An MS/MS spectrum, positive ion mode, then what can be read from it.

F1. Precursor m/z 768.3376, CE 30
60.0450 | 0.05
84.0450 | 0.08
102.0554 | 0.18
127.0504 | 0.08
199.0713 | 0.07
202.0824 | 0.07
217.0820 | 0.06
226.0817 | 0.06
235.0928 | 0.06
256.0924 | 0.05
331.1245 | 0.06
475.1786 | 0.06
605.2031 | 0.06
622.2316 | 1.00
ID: By mass alone: 127.0504 C5H7N2O2+, 102.0554 C4H8NO2+.
